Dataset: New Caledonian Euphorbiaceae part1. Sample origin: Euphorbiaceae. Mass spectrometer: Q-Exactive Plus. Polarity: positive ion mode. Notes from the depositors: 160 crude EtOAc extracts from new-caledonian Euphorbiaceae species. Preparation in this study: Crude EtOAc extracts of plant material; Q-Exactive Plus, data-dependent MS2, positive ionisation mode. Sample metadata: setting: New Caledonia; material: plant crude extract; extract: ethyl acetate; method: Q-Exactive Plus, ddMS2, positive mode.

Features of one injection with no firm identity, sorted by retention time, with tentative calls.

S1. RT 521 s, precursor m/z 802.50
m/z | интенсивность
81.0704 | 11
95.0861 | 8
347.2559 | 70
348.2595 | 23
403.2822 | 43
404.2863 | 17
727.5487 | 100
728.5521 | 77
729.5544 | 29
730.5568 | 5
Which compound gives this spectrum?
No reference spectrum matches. No formula scored well. By mass alone: 95.0861 C7H11+, 81.0704 C6H9+.

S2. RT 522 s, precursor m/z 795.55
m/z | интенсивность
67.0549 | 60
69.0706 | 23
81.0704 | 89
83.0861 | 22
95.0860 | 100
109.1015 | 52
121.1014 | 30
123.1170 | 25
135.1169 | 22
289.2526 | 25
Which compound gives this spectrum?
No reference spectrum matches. No formula scored well. By mass alone: 109.1015 C8H13+, 95.0860 C7H11+, 83.0861 C6H11+, 81.0704 C6H9+, 69.0706 C5H9+, 67.0549 C5H7+.

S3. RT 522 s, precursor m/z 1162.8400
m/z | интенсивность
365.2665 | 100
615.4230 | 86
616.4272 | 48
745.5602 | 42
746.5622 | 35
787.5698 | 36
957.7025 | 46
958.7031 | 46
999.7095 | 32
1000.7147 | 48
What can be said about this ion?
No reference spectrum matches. No formula scored well.

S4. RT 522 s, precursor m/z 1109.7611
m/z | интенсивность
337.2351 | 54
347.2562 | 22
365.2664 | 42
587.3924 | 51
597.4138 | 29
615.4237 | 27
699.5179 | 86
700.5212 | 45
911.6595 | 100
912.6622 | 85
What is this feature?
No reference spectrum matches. No formula scored well.

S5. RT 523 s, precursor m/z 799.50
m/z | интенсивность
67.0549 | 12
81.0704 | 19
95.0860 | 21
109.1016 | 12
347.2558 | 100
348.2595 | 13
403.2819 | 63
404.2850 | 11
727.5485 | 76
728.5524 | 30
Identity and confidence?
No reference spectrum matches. No formula scored well. By mass alone: 109.1016 C8H13+, 95.0860 C7H11+, 81.0704 C6H9+, 67.0549 C5H7+.

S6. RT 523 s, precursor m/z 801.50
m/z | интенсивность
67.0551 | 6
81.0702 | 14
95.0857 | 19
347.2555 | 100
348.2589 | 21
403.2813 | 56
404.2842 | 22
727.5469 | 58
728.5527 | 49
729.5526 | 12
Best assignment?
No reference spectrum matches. No formula scored well. By mass alone: 95.0857 C7H11+, 81.0702 C6H9+.

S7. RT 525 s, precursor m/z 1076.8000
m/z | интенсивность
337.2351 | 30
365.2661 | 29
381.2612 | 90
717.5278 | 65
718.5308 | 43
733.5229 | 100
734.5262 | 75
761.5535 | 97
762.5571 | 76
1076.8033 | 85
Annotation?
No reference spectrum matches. No formula scored well.

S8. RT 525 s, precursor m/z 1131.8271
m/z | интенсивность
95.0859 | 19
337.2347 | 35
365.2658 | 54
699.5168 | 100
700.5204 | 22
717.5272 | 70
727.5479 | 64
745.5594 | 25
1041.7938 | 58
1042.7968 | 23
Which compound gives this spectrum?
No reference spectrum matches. No formula scored well. By mass alone: 95.0859 C7H11+.

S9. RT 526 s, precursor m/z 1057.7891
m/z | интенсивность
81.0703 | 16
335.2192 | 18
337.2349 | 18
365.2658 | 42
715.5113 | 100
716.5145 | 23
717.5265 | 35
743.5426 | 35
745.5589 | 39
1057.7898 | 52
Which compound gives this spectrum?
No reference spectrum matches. No formula scored well. By mass alone: 81.0703 C6H9+.

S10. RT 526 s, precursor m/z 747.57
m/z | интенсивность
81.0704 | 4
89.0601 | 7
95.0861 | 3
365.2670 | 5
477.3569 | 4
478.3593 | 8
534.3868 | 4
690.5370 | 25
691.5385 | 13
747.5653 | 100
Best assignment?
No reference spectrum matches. No formula scored well. By mass alone: 95.0861 C7H11+, 89.0601 C4H9O2+, 81.0704 C6H9+. Often a marker: 89.0601 (polyethylene glycol unit); isomers are possible.

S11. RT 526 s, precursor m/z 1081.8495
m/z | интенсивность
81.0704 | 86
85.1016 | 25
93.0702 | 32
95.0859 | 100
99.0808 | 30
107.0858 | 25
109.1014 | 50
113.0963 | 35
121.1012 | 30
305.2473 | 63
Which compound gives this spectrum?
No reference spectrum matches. No formula scored well. By mass alone: 113.0963 C7H13O+, 109.1014 C8H13+, 107.0858 C8H11+, 99.0808 C6H11O+, 95.0859 C7H11+, 93.0702 C7H9+, 85.1016 C6H13+, 81.0704 C6H9+.

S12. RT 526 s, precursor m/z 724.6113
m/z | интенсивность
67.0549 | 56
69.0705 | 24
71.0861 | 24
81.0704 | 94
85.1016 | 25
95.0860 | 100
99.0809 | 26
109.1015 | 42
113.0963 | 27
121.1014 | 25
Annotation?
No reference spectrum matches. No formula scored well. By mass alone: 113.0963 C7H13O+, 109.1015 C8H13+, 99.0809 C6H11O+, 95.0860 C7H11+, 85.1016 C6H13+, 81.0704 C6H9+, 71.0861 C5H11+, 69.0705 C5H9+.

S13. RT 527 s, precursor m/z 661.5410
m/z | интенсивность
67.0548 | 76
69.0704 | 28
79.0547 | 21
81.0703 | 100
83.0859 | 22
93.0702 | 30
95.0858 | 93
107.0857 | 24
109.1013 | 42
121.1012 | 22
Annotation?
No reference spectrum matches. No formula scored well. By mass alone: 109.1013 C8H13+, 107.0857 C8H11+, 95.0858 C7H11+, 93.0702 C7H9+, 83.0859 C6H11+, 81.0703 C6H9+, 79.0547 C6H7+, 69.0704 C5H9+, 67.0548 C5H7+.

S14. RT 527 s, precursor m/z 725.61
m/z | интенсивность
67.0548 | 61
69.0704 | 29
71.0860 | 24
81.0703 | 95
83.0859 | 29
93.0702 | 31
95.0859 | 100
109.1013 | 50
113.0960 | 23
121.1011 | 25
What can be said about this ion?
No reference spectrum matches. No formula scored well. By mass alone: 113.0960 C7H13O+, 109.1013 C8H13+, 95.0859 C7H11+, 93.0702 C7H9+, 83.0859 C6H11+, 81.0703 C6H9+, 71.0860 C5H11+, 69.0704 C5H9+, 67.0548 C5H7+.

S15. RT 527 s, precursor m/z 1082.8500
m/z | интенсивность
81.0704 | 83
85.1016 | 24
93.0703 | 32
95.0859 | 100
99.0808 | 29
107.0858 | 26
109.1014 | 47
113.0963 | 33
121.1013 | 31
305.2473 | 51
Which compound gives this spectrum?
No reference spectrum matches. No formula scored well. By mass alone: 113.0963 C7H13O+, 109.1014 C8H13+, 107.0858 C8H11+, 99.0808 C6H11O+, 95.0859 C7H11+, 93.0703 C7H9+, 85.1016 C6H13+, 81.0704 C6H9+.

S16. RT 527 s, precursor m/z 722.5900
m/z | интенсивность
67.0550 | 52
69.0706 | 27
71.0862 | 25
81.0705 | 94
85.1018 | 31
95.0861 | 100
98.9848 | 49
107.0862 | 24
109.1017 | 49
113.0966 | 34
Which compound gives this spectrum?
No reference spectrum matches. No formula scored well. By mass alone: 113.0966 C7H13O+, 109.1017 C8H13+, 107.0862 C8H11+, 95.0861 C7H11+, 85.1018 C6H13+, 81.0705 C6H9+, 71.0862 C5H11+.

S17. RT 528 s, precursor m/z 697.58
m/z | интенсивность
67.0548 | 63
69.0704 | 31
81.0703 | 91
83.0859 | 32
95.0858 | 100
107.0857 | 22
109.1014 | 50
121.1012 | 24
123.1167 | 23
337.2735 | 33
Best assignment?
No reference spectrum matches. No formula scored well. By mass alone: 109.1014 C8H13+, 107.0857 C8H11+, 95.0858 C7H11+, 83.0859 C6H11+, 81.0703 C6H9+, 69.0704 C5H9+, 67.0548 C5H7+.

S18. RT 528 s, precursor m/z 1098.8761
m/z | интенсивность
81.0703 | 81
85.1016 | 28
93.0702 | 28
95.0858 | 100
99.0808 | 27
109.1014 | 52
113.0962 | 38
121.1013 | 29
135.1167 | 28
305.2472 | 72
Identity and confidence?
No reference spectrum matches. No formula scored well. By mass alone: 113.0962 C7H13O+, 109.1014 C8H13+, 99.0808 C6H11O+, 95.0858 C7H11+, 93.0702 C7H9+, 85.1016 C6H13+, 81.0703 C6H9+.

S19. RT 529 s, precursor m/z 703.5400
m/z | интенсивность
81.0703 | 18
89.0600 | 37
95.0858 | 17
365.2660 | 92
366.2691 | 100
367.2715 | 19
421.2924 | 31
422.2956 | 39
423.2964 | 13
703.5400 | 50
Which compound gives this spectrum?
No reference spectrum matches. No formula scored well. By mass alone: 95.0858 C7H11+, 89.0600 C4H9O2+, 81.0703 C6H9+. Often a marker: 89.0600 (polyethylene glycol unit); isomers are possible.

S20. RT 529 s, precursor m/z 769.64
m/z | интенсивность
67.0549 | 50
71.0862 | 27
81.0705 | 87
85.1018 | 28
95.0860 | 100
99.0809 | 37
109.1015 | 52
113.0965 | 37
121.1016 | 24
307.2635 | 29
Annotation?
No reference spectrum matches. No formula scored well. By mass alone: 113.0965 C7H13O+, 109.1015 C8H13+, 99.0809 C6H11O+, 95.0860 C7H11+, 85.1018 C6H13+, 81.0705 C6H9+, 71.0862 C5H11+, 67.0549 C5H7+.

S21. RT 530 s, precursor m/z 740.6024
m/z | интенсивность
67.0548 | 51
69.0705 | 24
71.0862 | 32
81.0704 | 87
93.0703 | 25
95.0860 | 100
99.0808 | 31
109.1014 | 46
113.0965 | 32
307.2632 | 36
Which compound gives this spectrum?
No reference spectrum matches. No formula scored well. By mass alone: 113.0965 C7H13O+, 109.1014 C8H13+, 99.0808 C6H11O+, 95.0860 C7H11+, 93.0703 C7H9+, 81.0704 C6H9+, 71.0862 C5H11+, 69.0705 C5H9+, 67.0548 C5H7+.

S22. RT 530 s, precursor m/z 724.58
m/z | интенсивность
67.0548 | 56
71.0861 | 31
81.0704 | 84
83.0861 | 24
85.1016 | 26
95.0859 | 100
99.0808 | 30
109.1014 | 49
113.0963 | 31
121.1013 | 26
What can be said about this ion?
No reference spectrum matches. No formula scored well. By mass alone: 113.0963 C7H13O+, 109.1014 C8H13+, 99.0808 C6H11O+, 95.0859 C7H11+, 85.1016 C6H13+, 83.0861 C6H11+, 81.0704 C6H9+, 71.0861 C5H11+, 67.0548 C5H7+.

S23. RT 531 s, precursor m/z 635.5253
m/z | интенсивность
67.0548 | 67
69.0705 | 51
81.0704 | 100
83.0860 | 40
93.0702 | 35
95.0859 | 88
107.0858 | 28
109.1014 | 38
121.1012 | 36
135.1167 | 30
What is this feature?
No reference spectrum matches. No formula scored well. By mass alone: 109.1014 C8H13+, 107.0858 C8H11+, 95.0859 C7H11+, 93.0702 C7H9+, 83.0860 C6H11+, 81.0704 C6H9+, 69.0705 C5H9+, 67.0548 C5H7+.

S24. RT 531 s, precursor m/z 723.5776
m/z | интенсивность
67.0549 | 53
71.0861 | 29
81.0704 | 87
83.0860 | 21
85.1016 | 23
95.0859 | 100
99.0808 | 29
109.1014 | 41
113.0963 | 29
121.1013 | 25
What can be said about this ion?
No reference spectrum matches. No formula scored well. By mass alone: 113.0963 C7H13O+, 109.1014 C8H13+, 99.0808 C6H11O+, 95.0859 C7H11+, 85.1016 C6H13+, 83.0860 C6H11+, 81.0704 C6H9+, 71.0861 C5H11+, 67.0549 C5H7+.

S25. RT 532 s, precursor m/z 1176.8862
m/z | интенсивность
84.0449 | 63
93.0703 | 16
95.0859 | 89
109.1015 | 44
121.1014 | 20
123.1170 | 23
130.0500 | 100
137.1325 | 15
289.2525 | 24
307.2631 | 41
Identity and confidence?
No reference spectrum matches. No formula scored well. By mass alone: 137.1325 C10H17+, 130.0500 C5H8NO3+, 109.1015 C8H13+, 95.0859 C7H11+, 93.0703 C7H9+, 84.0449 C4H6NO+. Often a marker: 84.0449 (glutamate or glutamine fragment); isomers are possible.

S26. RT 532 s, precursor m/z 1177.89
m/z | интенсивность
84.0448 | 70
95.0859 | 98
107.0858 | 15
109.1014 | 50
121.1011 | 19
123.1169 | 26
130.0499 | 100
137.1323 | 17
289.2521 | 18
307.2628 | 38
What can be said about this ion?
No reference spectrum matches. No formula scored well. By mass alone: 137.1323 C10H17+, 130.0499 C5H8NO3+, 109.1014 C8H13+, 107.0858 C8H11+, 95.0859 C7H11+, 84.0448 C4H6NO+. Often a marker: 84.0448 (glutamate or glutamine fragment); isomers are possible.

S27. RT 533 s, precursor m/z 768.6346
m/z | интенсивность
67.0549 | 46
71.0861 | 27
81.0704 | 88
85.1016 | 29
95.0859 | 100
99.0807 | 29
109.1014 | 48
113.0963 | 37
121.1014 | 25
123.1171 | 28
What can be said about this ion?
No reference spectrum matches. No formula scored well. By mass alone: 113.0963 C7H13O+, 109.1014 C8H13+, 99.0807 C6H11O+, 95.0859 C7H11+, 85.1016 C6H13+, 81.0704 C6H9+, 71.0861 C5H11+, 67.0549 C5H7+.

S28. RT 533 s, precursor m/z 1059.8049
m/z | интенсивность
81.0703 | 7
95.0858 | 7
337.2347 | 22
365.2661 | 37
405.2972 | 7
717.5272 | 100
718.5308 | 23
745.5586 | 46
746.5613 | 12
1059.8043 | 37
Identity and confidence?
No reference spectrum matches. No formula scored well. By mass alone: 95.0858 C7H11+, 81.0703 C6H9+.

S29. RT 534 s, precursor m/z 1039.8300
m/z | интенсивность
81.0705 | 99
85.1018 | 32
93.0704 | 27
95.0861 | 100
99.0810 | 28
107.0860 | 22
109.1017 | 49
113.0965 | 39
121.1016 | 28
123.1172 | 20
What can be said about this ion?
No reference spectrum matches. No formula scored well. By mass alone: 113.0965 C7H13O+, 109.1017 C8H13+, 107.0860 C8H11+, 99.0810 C6H11O+, 95.0861 C7H11+, 93.0704 C7H9+, 85.1018 C6H13+, 81.0705 C6H9+.

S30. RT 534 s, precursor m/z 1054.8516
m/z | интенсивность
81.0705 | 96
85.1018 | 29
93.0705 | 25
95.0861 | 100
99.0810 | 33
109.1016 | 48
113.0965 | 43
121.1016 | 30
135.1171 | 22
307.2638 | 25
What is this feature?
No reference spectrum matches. No formula scored well. By mass alone: 113.0965 C7H13O+, 109.1016 C8H13+, 99.0810 C6H11O+, 95.0861 C7H11+, 93.0705 C7H9+, 85.1018 C6H13+, 81.0705 C6H9+.

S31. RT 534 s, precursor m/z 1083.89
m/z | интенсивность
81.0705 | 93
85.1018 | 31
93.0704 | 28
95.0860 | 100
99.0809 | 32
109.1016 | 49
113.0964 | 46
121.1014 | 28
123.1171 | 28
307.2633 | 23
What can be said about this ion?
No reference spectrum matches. No formula scored well. By mass alone: 113.0964 C7H13O+, 109.1016 C8H13+, 99.0809 C6H11O+, 95.0860 C7H11+, 93.0704 C7H9+, 85.1018 C6H13+, 81.0705 C6H9+.

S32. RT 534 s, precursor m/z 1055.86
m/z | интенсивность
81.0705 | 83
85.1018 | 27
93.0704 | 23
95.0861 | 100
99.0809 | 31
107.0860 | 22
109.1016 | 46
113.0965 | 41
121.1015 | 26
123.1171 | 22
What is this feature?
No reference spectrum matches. No formula scored well. By mass alone: 113.0965 C7H13O+, 109.1016 C8H13+, 107.0860 C8H11+, 99.0809 C6H11O+, 95.0861 C7H11+, 93.0704 C7H9+, 85.1018 C6H13+, 81.0705 C6H9+.

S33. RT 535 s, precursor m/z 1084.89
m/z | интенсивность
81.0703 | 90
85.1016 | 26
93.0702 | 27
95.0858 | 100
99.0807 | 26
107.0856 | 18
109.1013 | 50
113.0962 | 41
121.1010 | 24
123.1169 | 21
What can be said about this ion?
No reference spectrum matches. No formula scored well. By mass alone: 113.0962 C7H13O+, 109.1013 C8H13+, 107.0856 C8H11+, 99.0807 C6H11O+, 95.0858 C7H11+, 93.0702 C7H9+, 85.1016 C6H13+, 81.0703 C6H9+.

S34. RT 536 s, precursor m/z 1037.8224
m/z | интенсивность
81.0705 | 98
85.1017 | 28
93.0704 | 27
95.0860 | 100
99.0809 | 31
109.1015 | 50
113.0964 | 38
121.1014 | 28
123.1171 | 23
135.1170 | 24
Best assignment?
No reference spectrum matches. No formula scored well. By mass alone: 113.0964 C7H13O+, 109.1015 C8H13+, 99.0809 C6H11O+, 95.0860 C7H11+, 93.0704 C7H9+, 85.1017 C6H13+, 81.0705 C6H9+.
